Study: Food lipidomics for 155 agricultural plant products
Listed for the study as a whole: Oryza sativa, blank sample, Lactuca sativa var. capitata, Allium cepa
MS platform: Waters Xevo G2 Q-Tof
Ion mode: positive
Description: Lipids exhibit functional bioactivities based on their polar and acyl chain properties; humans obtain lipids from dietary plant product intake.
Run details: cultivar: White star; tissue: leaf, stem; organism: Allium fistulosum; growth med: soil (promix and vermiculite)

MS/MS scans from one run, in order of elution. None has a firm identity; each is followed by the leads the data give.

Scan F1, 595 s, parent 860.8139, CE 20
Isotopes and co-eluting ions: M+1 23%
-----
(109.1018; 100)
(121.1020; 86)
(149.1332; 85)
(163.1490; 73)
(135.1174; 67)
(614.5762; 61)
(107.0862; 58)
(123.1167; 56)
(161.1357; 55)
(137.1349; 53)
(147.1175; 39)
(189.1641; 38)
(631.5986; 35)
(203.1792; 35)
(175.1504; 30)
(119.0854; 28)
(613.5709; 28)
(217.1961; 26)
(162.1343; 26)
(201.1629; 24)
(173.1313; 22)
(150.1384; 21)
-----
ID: Fragments with one fitting formula: 135.1174 C10H15+, 123.1167 C9H15+, 119.0854 C9H11+. No formula scored well. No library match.

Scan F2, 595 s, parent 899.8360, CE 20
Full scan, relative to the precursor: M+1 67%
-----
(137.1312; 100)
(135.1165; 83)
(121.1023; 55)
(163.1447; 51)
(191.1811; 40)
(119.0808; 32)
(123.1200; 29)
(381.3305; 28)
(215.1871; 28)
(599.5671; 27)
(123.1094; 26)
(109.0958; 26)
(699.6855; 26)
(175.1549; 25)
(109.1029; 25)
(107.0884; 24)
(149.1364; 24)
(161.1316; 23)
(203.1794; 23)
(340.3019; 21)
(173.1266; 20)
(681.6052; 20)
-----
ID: Fragments with one fitting formula: 163.1447 C7H19N2O2+, 135.1165 C10H15+. No formula scored well. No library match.

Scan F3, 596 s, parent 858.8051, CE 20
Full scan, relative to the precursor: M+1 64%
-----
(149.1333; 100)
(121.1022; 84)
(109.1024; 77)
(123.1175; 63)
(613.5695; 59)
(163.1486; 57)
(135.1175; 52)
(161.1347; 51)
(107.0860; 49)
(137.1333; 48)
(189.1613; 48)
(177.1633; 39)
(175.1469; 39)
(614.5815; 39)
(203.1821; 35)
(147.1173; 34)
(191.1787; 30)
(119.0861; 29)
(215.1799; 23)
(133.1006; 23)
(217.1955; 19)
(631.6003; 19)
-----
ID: A weak lead: CE 32:4, C59H100O2, [M+NH4]+. A better scan would help confirm this. (p = 0.68).
Peak formulas, by exact mass: 107.0860 C8H11+; 119.0861 C9H11+; 123.1175 C9H15+; 133.1006 C10H13+; 135.1175 C10H15+; 137.1333 C10H17+; 147.1173 C11H15+; 149.1333 C11H17+; 163.1486 C12H19+; 177.1633 C13H21+; 191.1787 C14H23+; 215.1799 C16H23+; 217.1955 C16H25+; 613.5695 C45H73+

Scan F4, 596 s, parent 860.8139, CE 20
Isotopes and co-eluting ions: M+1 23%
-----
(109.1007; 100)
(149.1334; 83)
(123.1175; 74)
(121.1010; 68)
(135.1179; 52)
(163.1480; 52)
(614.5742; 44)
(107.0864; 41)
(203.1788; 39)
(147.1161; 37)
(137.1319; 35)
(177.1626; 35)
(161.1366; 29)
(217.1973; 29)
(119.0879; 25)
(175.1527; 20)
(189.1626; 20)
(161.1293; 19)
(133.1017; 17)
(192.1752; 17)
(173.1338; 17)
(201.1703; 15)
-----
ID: Fragments with one fitting formula: 163.1480 C12H19+, 133.1017 C10H13+, 109.1007 C8H13+. No formula scored well. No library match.

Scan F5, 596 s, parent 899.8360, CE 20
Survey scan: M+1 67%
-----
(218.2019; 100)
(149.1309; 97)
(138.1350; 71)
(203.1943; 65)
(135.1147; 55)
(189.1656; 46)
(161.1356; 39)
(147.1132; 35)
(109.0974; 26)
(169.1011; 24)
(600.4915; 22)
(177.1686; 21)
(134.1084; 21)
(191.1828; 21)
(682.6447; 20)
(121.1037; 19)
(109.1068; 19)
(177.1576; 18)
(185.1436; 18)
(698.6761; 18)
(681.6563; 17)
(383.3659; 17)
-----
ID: Fragments with one fitting formula: 169.1011 C13H13+, 147.1132 C6H15N2O2+. No formula scored well. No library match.

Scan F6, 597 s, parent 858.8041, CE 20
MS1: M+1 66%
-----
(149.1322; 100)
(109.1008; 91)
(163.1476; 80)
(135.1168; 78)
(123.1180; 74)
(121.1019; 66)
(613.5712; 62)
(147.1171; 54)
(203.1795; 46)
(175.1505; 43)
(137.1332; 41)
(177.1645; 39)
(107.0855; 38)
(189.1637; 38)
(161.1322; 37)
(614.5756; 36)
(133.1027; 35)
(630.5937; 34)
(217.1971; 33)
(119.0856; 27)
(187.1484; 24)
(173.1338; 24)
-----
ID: A weak lead: CE 32:4, C59H100O2, [M+NH4]+. A better scan would help confirm this. (p = 0.68).
Peak formulas, by exact mass: 107.0855 C8H11+; 109.1008 C8H13+; 119.0856 C9H11+; 135.1168 C10H15+; 137.1332 C10H17+; 147.1171 C11H15+; 149.1322 C11H17+; 161.1322 C12H17+; 163.1476 C12H19+; 177.1645 C13H21+; 187.1484 C14H19+; 189.1637 C14H21+; 203.1795 C15H23+; 613.5712 C45H73+

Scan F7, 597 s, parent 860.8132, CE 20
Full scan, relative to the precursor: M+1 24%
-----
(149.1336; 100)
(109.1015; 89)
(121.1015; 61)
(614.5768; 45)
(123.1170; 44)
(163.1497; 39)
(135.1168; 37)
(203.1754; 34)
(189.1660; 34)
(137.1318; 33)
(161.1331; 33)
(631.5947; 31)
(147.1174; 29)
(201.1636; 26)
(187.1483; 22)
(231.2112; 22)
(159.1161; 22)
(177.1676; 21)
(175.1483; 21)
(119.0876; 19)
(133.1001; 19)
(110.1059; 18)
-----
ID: Fragments with one fitting formula: 161.1331 C12H17+, 135.1168 C10H15+, 123.1170 C9H15+, 109.1015 C8H13+. No formula scored well. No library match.

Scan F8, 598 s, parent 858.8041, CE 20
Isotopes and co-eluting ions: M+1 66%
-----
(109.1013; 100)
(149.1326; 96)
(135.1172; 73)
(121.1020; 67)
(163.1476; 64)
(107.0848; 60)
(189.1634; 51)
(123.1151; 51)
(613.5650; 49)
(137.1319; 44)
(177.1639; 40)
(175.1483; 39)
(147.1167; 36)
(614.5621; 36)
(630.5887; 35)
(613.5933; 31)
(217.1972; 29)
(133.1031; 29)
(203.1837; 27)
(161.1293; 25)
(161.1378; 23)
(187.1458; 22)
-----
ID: A weak lead: CE 32:4, C59H100O2, [M+NH4]+. A better scan would help confirm this. (p = 0.68).
Peak formulas, by exact mass: 107.0848 C8H11+; 109.1013 C8H13+; 135.1172 C10H15+; 137.1319 C10H17+; 147.1167 C11H15+; 149.1326 C11H17+; 163.1476 C12H19+; 175.1483 C13H19+; 177.1639 C13H21+; 189.1634 C14H21+; 613.5933 C42H77O2+

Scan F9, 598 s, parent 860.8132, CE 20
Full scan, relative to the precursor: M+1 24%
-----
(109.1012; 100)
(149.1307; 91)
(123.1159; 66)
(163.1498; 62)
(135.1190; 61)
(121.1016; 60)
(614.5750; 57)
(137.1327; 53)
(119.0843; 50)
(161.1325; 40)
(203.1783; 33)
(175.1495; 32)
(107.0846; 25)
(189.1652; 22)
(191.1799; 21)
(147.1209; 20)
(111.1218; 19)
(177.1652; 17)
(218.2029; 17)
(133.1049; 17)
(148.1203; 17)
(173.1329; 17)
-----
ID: Fragments with one fitting formula: 173.1329 C13H17+, 161.1325 C12H17+, 137.1327 C10H17+, 109.1012 C8H13+. No formula scored well. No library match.

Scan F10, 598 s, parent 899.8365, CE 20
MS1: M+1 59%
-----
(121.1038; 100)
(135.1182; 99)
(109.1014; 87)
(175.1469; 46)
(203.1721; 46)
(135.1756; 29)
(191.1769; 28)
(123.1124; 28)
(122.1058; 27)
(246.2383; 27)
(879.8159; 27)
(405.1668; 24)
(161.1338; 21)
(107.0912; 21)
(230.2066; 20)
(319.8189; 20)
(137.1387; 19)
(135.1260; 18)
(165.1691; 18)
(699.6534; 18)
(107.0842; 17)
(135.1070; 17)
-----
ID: Fragments with one fitting formula: 109.1014 C8H13+. No formula scored well. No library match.

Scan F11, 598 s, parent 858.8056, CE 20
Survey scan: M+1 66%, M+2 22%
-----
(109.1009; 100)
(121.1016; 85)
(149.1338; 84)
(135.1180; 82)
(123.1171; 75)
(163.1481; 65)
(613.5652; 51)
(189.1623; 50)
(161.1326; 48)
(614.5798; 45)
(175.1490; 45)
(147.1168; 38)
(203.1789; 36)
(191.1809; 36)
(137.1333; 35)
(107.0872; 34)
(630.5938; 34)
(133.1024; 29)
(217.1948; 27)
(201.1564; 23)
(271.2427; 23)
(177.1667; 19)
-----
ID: Tentative composition C59H104NO2+. A better scan would help confirm this.

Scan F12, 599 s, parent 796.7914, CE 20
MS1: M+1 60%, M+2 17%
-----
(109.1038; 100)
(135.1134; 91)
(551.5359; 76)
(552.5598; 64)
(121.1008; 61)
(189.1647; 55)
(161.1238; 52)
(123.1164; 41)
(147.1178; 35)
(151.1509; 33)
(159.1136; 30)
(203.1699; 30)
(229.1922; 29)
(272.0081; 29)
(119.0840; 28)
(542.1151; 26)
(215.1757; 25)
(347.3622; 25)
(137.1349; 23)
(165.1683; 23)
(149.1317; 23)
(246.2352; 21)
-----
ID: Fragments with one fitting formula: 135.1134 C5H15N2O2+, 123.1164 C9H15+. No formula scored well. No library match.

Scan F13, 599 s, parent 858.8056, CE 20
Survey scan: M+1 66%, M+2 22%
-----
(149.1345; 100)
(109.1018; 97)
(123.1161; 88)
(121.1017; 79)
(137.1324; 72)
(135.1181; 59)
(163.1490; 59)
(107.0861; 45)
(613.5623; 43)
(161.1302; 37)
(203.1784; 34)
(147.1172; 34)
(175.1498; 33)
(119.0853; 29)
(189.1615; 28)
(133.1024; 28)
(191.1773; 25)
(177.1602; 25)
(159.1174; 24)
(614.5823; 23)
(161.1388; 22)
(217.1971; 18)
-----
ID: Tentative composition C59H104NO2+. A better scan would help confirm this.

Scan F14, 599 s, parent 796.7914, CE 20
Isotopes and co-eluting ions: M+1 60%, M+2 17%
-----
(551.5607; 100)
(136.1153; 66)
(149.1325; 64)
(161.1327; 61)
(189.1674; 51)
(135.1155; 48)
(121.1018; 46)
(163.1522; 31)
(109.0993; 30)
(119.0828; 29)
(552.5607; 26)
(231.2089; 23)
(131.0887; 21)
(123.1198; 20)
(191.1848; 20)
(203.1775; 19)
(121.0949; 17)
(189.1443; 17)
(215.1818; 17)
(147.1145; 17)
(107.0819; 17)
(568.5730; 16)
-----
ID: Fragments with one fitting formula: 161.1327 C12H17+, 149.1325 C11H17+, 107.0819 C3H11N2O2+. No formula scored well. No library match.

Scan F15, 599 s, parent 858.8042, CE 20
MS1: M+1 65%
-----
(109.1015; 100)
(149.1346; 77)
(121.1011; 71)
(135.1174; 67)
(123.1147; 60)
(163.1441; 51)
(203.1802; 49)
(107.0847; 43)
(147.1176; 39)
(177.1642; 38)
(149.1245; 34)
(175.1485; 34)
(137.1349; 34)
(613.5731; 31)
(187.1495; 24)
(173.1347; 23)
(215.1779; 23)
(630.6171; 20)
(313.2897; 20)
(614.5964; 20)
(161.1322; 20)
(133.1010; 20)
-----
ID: Tentative composition C59H104NO2+. A better scan would help confirm this. (p = 0.72).
Peak formulas, by exact mass: 107.0847 C8H11+; 109.1015 C8H13+; 133.1010 C10H13+; 135.1174 C10H15+; 147.1176 C11H15+; 161.1322 C12H17+; 175.1485 C13H19+; 177.1642 C13H21+; 203.1802 C15H23+; 313.2897 C23H37+; 630.6171 C42H80NO2+

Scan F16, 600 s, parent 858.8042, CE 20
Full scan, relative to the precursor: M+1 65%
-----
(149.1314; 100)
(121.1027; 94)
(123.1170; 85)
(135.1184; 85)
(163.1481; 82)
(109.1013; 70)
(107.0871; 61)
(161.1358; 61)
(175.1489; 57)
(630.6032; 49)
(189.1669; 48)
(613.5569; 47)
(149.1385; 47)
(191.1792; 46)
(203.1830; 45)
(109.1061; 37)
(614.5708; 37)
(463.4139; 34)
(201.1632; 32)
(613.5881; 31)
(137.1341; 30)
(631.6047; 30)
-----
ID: Tentative composition C59H104NO2+. A better scan would help confirm this.

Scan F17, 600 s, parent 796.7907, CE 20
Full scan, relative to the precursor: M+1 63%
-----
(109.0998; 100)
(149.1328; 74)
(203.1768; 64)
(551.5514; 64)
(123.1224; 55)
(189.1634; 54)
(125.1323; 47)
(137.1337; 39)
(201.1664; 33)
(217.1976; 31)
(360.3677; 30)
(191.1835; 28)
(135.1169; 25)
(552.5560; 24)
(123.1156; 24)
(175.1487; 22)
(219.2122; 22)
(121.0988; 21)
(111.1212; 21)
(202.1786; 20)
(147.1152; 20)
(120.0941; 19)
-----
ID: Fragments with one fitting formula: 149.1328 C11H17+, 135.1169 C10H15+, 125.1323 C9H17+. No formula scored well. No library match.

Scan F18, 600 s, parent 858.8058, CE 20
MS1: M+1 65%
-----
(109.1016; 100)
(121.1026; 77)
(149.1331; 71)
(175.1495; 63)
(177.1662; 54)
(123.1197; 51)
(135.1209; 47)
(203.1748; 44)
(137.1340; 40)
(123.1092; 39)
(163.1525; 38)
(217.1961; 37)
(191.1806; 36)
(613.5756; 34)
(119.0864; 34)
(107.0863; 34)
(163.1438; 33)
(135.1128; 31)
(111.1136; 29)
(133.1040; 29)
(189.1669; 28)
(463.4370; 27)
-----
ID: Tentative composition C59H104NO2+. A better scan would help confirm this. Some main peaks are unassigned, so the spectrum may be mixed.

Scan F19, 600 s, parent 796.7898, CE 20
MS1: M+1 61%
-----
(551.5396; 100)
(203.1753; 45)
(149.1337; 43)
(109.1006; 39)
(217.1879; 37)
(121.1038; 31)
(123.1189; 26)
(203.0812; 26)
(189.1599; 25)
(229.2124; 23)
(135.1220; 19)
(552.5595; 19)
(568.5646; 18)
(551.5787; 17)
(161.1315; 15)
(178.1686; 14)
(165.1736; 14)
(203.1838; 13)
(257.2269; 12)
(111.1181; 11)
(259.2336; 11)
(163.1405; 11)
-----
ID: No formula scored well. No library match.

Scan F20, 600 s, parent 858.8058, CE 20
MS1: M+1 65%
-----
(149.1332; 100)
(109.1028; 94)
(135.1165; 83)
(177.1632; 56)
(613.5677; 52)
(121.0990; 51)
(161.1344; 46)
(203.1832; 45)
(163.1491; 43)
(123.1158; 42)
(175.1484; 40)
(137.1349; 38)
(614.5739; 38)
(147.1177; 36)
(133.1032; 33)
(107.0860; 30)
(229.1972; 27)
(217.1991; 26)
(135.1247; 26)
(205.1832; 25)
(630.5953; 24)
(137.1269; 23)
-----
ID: Tentative composition C59H104NO2+. A better scan would help confirm this.

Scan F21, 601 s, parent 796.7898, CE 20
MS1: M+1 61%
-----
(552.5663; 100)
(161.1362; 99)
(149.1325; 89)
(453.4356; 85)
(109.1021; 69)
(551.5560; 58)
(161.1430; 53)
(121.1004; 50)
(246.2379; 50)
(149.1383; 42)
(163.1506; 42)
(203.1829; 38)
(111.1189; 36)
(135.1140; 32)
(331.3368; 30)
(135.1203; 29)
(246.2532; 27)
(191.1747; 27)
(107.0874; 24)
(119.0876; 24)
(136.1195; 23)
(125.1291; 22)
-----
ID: Fragments with one fitting formula: 149.1325 C11H17+. No formula scored well. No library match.

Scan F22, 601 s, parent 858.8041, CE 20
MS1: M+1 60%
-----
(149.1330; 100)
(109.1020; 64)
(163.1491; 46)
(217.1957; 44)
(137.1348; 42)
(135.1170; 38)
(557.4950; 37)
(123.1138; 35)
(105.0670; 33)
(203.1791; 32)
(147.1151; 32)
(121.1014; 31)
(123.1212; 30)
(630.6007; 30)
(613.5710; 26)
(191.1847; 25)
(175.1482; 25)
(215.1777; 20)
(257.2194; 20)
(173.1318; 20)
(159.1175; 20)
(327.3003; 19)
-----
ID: Tentative composition C59H104NO2+. A better scan would help confirm this. (p = 0.72).
Peak formulas, by exact mass: 109.1020 C8H13+; 135.1170 C10H15+; 149.1330 C11H17+; 159.1175 C12H15+; 163.1491 C12H19+; 173.1318 C13H17+; 175.1482 C13H19+; 203.1791 C15H23+; 217.1957 C16H25+; 557.4950 C40H63N+•; 613.5710 C45H73+
